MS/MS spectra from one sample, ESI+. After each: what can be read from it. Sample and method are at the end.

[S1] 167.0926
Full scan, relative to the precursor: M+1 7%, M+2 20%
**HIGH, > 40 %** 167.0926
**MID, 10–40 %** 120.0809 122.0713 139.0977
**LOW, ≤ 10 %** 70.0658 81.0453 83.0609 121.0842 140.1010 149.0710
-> C7H11N4O+; most likely C7H10N4O as [M+H]+. No structure assigned. Confidence 0.86. Retention 3.9 min. Collision energy 30.
Ranked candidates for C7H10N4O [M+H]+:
- 0.30 4-amino-5-formamidomethyl-2-methylpyrimidine, Cc1ncc(CNC=O)c(N)n1
- 0.70 not listed
Fragment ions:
- 70.0658 = C4H8N+ (loss of C3H3N3O)
- 81.0453 = C4H5N2+ (loss of C3H6N2O)
- 83.0609 = C4H7N2+ (loss of C3H4N2O)
- 122.0713 = C6H8N3+ (loss of CH3NO)
- 139.0977 = C6H11N4+ (loss of CO)
- 167.0926 = C7H11N4O+ (precursor)

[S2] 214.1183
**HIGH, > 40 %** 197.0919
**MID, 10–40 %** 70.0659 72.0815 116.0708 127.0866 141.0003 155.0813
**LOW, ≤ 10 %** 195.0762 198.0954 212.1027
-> C9H16N3O3+; most likely C9H15N3O3 as [M+H]+. No structure assigned. Likely class: Carboxylic acids and derivatives. Confidence 0.86. The spectrum may be mixed. Retention 3.9 min. Collision energy 30.
Ranked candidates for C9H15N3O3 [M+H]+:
- 0.21 2-[(2S,5S)-3,6-dioxo-5-propan-2-ylpiperazin-2-yl]acetamide, CC(C)C1NC(=O)C(CC(N)=O)NC1=O (in silico)
- 0.79 not listed
Fragment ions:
- 70.0659 = C4H8N+
- 72.0815 = C4H10N+
- 116.0708 = C5H10NO2+ (loss of C4H6N2O)
- 127.0866 = C6H11N2O+ (loss of C3H5NO2)
- 155.0813 = C7H11N2O2+ (loss of C2H5NO)
- 197.0919 = C9H13N2O3+ (loss of NH3)

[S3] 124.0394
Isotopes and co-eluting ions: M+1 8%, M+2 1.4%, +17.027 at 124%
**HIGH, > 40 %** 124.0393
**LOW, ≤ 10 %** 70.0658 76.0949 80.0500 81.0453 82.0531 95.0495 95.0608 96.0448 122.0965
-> C6H6NO2+; most likely C6H5NO2 as [M+H]+. No structure assigned. Retention 4.0 min. Collision energy 30.

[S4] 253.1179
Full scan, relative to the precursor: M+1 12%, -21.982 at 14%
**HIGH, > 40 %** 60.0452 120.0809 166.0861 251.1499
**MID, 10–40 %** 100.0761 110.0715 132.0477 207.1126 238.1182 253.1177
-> [M+H]+ of C12H16N2O4; a weak lead is Ser-phe, NC(CO)C(=O)NC(Cc1ccccc1)C(=O)O or something close to it. Confidence 0.58. Retention 4.0 min. Collision energy 30.
Ranked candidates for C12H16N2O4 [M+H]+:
- 0.31 Ser-phe, NC(CO)C(=O)NC(Cc1ccccc1)C(=O)O
- 0.69 not listed
Fragment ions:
- 60.0452 = C2H6NO+
- 100.0761 = C5H10NO+
- 120.0809 = C8H10N+
- 166.0861 = C9H12NO2+ (loss of C3H5NO2)
- 207.1126 = C11H15N2O2+ (loss of CH2O2)
- 253.1177 = C12H17N2O4+ (precursor)

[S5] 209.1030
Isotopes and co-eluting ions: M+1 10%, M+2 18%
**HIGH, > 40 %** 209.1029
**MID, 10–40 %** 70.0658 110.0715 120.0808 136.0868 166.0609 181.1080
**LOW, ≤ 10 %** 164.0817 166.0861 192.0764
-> C9H13N4O2+; most likely C9H12N4O2 as [M+H]+. No structure assigned. Likely class: Carboxylic acids and derivatives. Confidence 0.80. Retention 4.1 min. Collision energy 30.
Ranked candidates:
- 0.10 3-(1H-imidazol-5-ylmethyl)-6-methylpiperazine-2,5-dione, CC1NC(=O)C(Cc2cnc[nH]2)NC1=O as [M+H]+ (in silico)
- 0.06 Alanylhistidine, CC(N)C(=O)NC(Cc1cnc[nH]1)C(=O)O as [M+H-H2O]+
- 0.03 3-(1H-imidazol-5-ylmethyl)-1-methylpiperazine-2,5-dione, CN1CC(=O)NC(Cc2cnc[nH]2)C1=O as [M+H]+
- 0.81 not listed
Fragment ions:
- 70.0658 = C4H8N+
- 110.0715 = C5H8N3+ (loss of C4H5NO2)
- 120.0808 = C8H10N+ (loss of CH3N3O2)
- 136.0868 = C7H10N3+ (loss of C2H3NO2)
- 164.0817 = C8H10N3O+ (loss of CH3NO)
- 166.0609 = C7H8N3O2+ (loss of C2H5N)
- 181.1080 = C8H13N4O+ (loss of CO)
- 192.0764 = C9H10N3O2+ (loss of NH3)
- 209.1029 = C9H13N4O2+ (precursor)

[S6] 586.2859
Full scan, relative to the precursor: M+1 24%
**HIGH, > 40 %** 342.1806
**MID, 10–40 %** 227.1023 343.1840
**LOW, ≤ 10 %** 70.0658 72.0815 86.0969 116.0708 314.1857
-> Ion formula probably C29H40N5O8+. Confidence 0.57. Retention 4.1 min. Collision energy 30.
Fragment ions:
- 70.0658 = C4H8N+
- 116.0708 = C5H10NO2+
- 227.1023 = C10H15N2O4+
- 314.1857 = C18H24N3O2+
- 342.1806 = C19H24N3O3+

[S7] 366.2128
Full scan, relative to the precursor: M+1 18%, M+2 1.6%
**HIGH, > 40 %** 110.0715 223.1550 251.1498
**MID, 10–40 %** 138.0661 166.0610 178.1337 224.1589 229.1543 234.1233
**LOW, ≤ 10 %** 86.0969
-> [M+H]+ of C17H27N5O4; a weak lead is CC(C)CC(NC(=O)C(N)Cc1cnc[nH]1)C(=O)N1CCCC1C(=O)O or something close to it. Confidence 0.52. Retention 3.9 min. Collision energy 30.
Ranked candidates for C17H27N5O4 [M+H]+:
- 0.27 CC(C)CC(NC(=O)C(N)Cc1cnc[nH]1)C(=O)N1CCCC1C(=O)O
- 0.16 CCC(C)C(NC(=O)C(N)Cc1cnc[nH]1)C(=O)N1CCCC1C(=O)O
- 0.57 not listed
Fragment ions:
- 86.0969 = C5H12N+
- 110.0715 = C5H8N3+
- 138.0661 = C6H8N3O+
- 166.0610 = C7H8N3O2+
- 178.1337 = C10H16N3+
- 223.1550 = C11H19N4O+
- 229.1543 = C11H21N2O3+
- 234.1233 = C12H16N3O2+
- 251.1498 = C12H19N4O2+

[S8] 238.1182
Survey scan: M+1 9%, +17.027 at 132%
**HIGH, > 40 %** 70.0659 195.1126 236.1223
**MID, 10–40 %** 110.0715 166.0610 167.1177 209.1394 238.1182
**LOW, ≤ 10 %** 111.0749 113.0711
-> The ion is C11H16N3O3+. This ion alone may not settle the call. Confidence 0.96. Retention 3.9 min. Collision energy 30.
Fragment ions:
- 70.0659 = C4H8N+
- 110.0715 = C5H8N3+
- 113.0711 = C5H9N2O+
- 166.0610 = C7H8N3O2+ (loss of C4H8O)
- 167.1177 = C9H15N2O+ (loss of C2HNO2)
- 195.1126 = C10H15N2O2+ (loss of HNCO)
- 238.1182 = C11H16N3O3+ (precursor)

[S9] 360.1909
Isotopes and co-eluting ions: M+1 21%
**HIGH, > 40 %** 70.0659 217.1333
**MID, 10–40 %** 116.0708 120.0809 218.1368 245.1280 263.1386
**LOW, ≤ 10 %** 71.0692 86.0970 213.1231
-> Likely Phe-Pro-Pro, NC(Cc1ccccc1)C(=O)N1CCCC1C(=O)N1CCCC1C(=O)O or a close isomer (C19H25N3O4, [M+H]+). Confidence 0.72. Retention 3.9 min. Collision energy 30.
Ranked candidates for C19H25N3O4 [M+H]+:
- 0.72 Phe-Pro-Pro, NC(Cc1ccccc1)C(=O)N1CCCC1C(=O)N1CCCC1C(=O)O
- 0.28 not listed
Fragment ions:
- 70.0659 = C4H8N+
- 86.0970 = C5H12N+
- 116.0708 = C5H10NO2+
- 120.0809 = C8H10N+
- 213.1231 = C10H17N2O3+
- 217.1333 = C13H17N2O+
- 245.1280 = C14H17N2O2+
- 263.1386 = C14H19N2O3+ (loss of C5H7NO)

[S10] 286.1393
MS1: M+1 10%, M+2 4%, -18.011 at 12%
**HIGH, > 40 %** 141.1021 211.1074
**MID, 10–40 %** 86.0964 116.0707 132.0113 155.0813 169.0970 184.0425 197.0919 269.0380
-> Ion formula probably C12H20N3O5+. Confidence 0.60. Retention 4.0 min. Collision energy 30.
Ranked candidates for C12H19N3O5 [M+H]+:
- 0.11 CCN1C(=O)N(CCC(=O)NCC(=O)O)C(=O)C1(C)C (in silico)
- 0.89 not listed
Fragment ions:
- 86.0964 = C5H12N+
- 116.0707 = C5H10NO2+
- 141.1021 = C7H13N2O+
- 155.0813 = C7H11N2O2+
- 169.0970 = C8H13N2O2+
- 197.0919 = C9H13N2O3+ (loss of C3H7NO2)
- 211.1074 = C10H15N2O3+ (loss of C2H5NO2)

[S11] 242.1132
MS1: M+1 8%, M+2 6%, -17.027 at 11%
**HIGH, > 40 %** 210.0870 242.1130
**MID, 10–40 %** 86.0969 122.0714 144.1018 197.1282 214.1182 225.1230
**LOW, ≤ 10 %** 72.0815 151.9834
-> C10H16N3O4+; most likely C10H15N3O4 as [M+H]+. No structure assigned. Confidence 0.79. Retention 4.0 min. Collision energy 30.
Fragment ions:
- 72.0815 = C4H10N+
- 86.0969 = C5H12N+
- 122.0714 = C6H8N3+
- 144.1018 = C7H14NO2+ (loss of C3H2N2O2)
- 210.0870 = C9H12N3O3+ (loss of CH4O)
- 214.1182 = C9H16N3O3+ (loss of CO)
- 242.1130 = C10H16N3O4+ (precursor)

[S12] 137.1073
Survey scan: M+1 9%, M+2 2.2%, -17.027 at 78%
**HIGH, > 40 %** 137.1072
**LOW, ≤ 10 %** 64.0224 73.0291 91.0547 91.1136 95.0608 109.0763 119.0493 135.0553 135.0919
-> C8H13N2+; most likely C8H12N2 as [M+H]+. No structure assigned. Retention 3.9 min. Collision energy 30.

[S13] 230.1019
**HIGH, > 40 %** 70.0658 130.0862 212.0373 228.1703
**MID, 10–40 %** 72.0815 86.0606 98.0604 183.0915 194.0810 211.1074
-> Ion formula probably C10H16NO5+. This spectrum alone may not be enough to confirm it. The spectrum may be mixed. Retention 4.1 min. Collision energy 30.

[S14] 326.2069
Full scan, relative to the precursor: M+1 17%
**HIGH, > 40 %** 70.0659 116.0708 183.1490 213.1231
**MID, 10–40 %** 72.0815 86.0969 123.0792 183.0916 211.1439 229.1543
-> [M+H]+ of C16H27N3O4; a weak lead is Ile-Pro-Pro, CCC(C)C(N)C(=O)N1CCCC1C(=O)N1CCCC1C(=O)O or something close to it. Confidence 0.52. Retention 3.9 min. Collision energy 30.
Ranked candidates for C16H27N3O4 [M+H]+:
- 0.41 Ile-Pro-Pro, CCC(C)C(N)C(=O)N1CCCC1C(=O)N1CCCC1C(=O)O
- 0.13 Leu-Pro-Pro, CC(C)CC(N)C(=O)N1CCCC1C(=O)N1CCCC1C(=O)O
- 0.46 not listed
Fragment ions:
- 70.0659 = C4H8N+
- 72.0815 = C4H10N+
- 86.0969 = C5H12N+
- 116.0708 = C5H10NO2+
- 123.0792 = C6H9N3+•
- 183.1490 = C10H19N2O+
- 211.1439 = C11H19N2O2+
- 213.1231 = C10H17N2O3+
- 229.1543 = C11H21N2O3+ (loss of C5H7NO)

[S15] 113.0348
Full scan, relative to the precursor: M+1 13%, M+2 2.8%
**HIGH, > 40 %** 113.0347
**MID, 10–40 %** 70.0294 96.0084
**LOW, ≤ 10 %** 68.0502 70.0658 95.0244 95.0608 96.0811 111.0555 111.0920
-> C4H5N2O2+; most likely C4H4N2O2 as [M+H]+. No structure assigned. A better scan would help confirm this. Confidence 0.91. Retention 4.1 min. Collision energy 30.
Ranked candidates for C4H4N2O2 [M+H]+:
- 0.32 Uracil, O=c1cc[nH]c(=O)[nH]1
- 0.68 not listed
Fragment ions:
- 70.0294 = C3H4NO+ (loss of HNCO)
- 95.0244 = C4H3N2O+ (loss of H2O)
- 96.0084 = C4H2NO2+ (loss of NH3)
- 113.0347 = C4H5N2O2+ (precursor)

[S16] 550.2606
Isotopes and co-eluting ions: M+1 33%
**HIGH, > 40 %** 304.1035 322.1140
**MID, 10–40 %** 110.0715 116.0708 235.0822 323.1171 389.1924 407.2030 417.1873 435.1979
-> Low-mass fragments fit 116.0708 C5H10NO2+. No confident formula. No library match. Retention 4.0 min. Collision energy 30.

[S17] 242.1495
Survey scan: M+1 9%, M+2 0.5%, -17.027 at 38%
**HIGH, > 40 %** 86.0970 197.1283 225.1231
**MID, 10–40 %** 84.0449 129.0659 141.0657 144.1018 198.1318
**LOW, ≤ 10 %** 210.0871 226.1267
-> [M+H]+ of C11H19N3O3; a weak lead is CC(C)CC1NC(=O)C(CCC(N)=O)NC1=O or something close to it. Confidence 0.62. Retention 3.9 min. Collision energy 30.
Ranked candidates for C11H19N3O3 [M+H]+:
- 0.62 CC(C)CC1NC(=O)C(CCC(N)=O)NC1=O
- 0.03 3-(5-butan-2-yl-3,6-dioxopiperazin-2-yl)propanamide, CCC(C)C1NC(=O)C(CCC(N)=O)NC1=O (in silico)
- 0.35 not listed
Fragment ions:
- 84.0449 = C4H6NO+
- 86.0970 = C5H12N+
- 129.0659 = C5H9N2O2+
- 141.0657 = C6H9N2O2+
- 144.1018 = C7H14NO2+ (loss of C4H6N2O)
- 197.1283 = C10H17N2O2+ (loss of CH3NO)
- 225.1231 = C11H17N2O3+ (loss of NH3)

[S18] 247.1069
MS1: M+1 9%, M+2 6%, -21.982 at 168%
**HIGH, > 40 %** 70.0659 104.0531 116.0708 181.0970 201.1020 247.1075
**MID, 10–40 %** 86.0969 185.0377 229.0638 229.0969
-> Ion formula probably C13H15N2O3+. Confidence 0.69. Retention 3.9 min. Collision energy 30.
Fragment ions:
- 70.0659 = C4H8N+
- 116.0708 = C5H10NO2+
- 181.0970 = C9H13N2O2+ (loss of C4H2O)
- 201.1020 = C12H13N2O+ (loss of CH2O2)
- 229.0969 = C13H13N2O2+ (loss of H2O)
- 247.1075 = C13H15N2O3+ (precursor)

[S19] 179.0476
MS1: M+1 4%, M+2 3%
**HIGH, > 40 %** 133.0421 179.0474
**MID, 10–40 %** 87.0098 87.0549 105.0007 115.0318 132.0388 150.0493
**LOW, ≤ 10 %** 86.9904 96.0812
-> Precursor loses CH2O2 to 133.0421, CH2O2 + H2O to 115.0318. Low-mass fragments fit 87.0549 C3H7N2O+. No confident formula. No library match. Retention 4.0 min. Collision energy 30.

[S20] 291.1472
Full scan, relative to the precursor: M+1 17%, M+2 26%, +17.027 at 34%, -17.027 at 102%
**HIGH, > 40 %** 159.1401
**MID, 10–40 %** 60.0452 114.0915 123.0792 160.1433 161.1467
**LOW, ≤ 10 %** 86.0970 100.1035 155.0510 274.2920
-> Low-mass fragments fit 86.0970 C5H12N+, 60.0452 C2H6NO+. No confident formula. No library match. Retention 4.0 min. Collision energy 30.

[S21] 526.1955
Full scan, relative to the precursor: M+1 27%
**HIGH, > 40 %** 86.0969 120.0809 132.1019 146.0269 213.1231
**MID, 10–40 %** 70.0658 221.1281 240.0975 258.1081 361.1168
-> Low-mass fragments fit 120.0809 C8H10N+, 86.0969 C5H12N+, 70.0658 C4H8N+. No confident formula. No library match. Retention 4.1 min. Collision energy 30.

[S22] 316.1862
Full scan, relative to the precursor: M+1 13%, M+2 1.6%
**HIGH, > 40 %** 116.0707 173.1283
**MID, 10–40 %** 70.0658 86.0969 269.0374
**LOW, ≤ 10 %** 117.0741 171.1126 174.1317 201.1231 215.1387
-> C14H26N3O5+; most likely C14H25N3O5 as [M+H]+. No structure assigned. Likely class: Carboxylic acids and derivatives. Confidence 0.98. Retention 4.0 min. Collision energy 30.
Ranked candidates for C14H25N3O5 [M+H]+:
- 0.22 Ser-Ile-Pro, CCC(C)C(NC(=O)C(N)CO)C(=O)N1CCCC1C(=O)O
- 0.17 Ser-Leu-Pro, CC(C)CC(NC(=O)C(N)CO)C(=O)N1CCCC1C(=O)O
- 0.61 not listed
Fragment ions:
- 70.0658 = C4H8N+
- 86.0969 = C5H12N+
- 116.0707 = C5H10NO2+
- 171.1126 = C8H15N2O2+
- 173.1283 = C8H17N2O2+
- 201.1231 = C9H17N2O3+

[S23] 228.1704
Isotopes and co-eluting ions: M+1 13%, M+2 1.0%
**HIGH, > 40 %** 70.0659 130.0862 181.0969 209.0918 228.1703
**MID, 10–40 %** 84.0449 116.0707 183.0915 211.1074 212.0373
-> Ion formula probably C11H22N3O2+. This spectrum alone may not be enough to confirm it. Retention 4.1 min. Collision energy 30.

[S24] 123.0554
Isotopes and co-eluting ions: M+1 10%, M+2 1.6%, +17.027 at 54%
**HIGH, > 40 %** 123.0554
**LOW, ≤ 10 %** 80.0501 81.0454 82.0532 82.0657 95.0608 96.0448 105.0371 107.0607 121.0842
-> C6H7N2O+; most likely C6H6N2O as [M+H]+. No structure assigned. Confidence 0.87. Retention 3.9 min. Collision energy 30.
Ranked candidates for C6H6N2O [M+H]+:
- 0.43 Nicotinamide, NC(=O)c1cccnc1
- 0.17 Isonicotinamide, NC(=O)c1ccncc1
- 0.04 5H-imidazo[2,1-b][1,3]oxazine, C1=COc2nccn2C1
- 0.36 not listed
Fragment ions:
- 80.0501 = C5H6N+ (loss of HNCO)
- 81.0454 = C4H5N2+ (loss of C2H2O)
- 95.0608 = C5H7N2+ (loss of CO)
- 96.0448 = C5H6NO+ (loss of HCN)
- 123.0554 = C6H7N2O+ (precursor)

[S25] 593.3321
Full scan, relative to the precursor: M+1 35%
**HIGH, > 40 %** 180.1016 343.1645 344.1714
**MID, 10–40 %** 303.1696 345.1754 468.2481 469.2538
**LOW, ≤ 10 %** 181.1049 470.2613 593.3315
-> [M+H]+ of C33H44N4O6; a weak lead is Urobilinogen, CCC1=C(C)C(Cc2[nH]c(Cc3[nH]c(CC4NC(=O)C(C)=C4CC)c(C)c3CCC(=O)O)c(CCC(=O)O)c2C)NC1=O or something close to it. Confidence 0.51. Retention 3.9 min. Collision energy 30.
Ranked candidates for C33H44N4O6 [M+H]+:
- 0.37 Urobilinogen, CCC1=C(C)C(Cc2[nH]c(Cc3[nH]c(CC4NC(=O)C(C)=C4CC)c(C)c3CCC(=O)O)c(CCC(=O)O)c2C)NC1=O
- 0.06 CCC1=C(C)C(Cc2[nH]c(Cc3[nH]c(CC4NC(=O)C(CC)=C4C)c(C)c3CCC(=O)O)c(CCC(=O)O)c2C)NC1=O
- 0.57 not listed
Fragment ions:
- 180.1016 = C10H14NO2+
- 303.1696 = C17H23N2O3+
- 343.1645 = C19H23N2O4+
- 344.1714 = C14H24N4O6+•
- 468.2481 = C26H34N3O5+
- 593.3315 = C33H45N4O6+ (precursor)

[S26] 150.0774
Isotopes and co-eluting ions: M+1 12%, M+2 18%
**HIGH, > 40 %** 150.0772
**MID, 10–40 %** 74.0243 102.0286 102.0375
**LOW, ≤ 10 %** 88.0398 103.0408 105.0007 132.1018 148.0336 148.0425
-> Ion formula probably C6H8N5+. Retention 4.0 min. Collision energy 30.

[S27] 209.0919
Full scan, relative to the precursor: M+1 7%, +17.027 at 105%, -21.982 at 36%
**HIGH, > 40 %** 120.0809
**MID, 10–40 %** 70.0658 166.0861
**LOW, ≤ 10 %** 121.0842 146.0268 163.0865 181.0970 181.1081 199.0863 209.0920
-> Likely N-carbamoylphenylalanine, NC(=O)NC(Cc1ccccc1)C(=O)O (C10H12N2O3, [M+H]+). Confidence 0.70. Retention 4.0 min. Collision energy 30.
Ranked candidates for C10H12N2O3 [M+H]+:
- 0.70 N-carbamoylphenylalanine, NC(=O)NC(Cc1ccccc1)C(=O)O
- 0.30 not listed
Fragment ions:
- 70.0658 = C4H8N+
- 120.0809 = C8H10N+ phenylalanine immonium
- 163.0865 = C9H11N2O+ (loss of CH2O2)
- 166.0861 = C9H12NO2+ (loss of HNCO)
- 181.0970 = C9H13N2O2+ (loss of CO)
- 209.0920 = C10H13N2O3+ (precursor)

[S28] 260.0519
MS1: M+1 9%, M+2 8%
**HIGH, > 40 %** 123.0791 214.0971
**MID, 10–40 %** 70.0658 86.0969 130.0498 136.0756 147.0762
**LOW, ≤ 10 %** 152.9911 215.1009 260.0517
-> Low-mass fragments fit 130.0498 C5H8NO3+, 70.0658 C4H8N+. No confident formula. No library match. Retention 4.0 min. Collision energy 30.

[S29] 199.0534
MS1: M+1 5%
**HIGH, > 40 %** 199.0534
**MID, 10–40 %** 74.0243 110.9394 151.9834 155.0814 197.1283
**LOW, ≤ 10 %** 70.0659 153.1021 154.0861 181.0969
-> Ion formula probably C8H11N2O2S+. This ion alone may not settle the call. Retention 4.0 min. Collision energy 30.

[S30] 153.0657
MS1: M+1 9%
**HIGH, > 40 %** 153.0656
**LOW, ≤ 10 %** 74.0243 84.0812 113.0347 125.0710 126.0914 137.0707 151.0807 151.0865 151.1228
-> C7H9N2O2+; most likely C7H8N2O2 as [M+H]+. No structure assigned. Retention 4.1 min. Collision energy 30.

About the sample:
Sample origin: Mus musculus gut microbiota
MS platform: Thermo Q Exactive Orbitrap
Sample: treatment: 13C-cellulose; dose: 4 g/L; time: 24 h; material: culture medium of fecal microbiota; method: HILIC positive mode; matrix: Media
Project: Analysis of metabolites in gut microbioal culture media and microbial cells
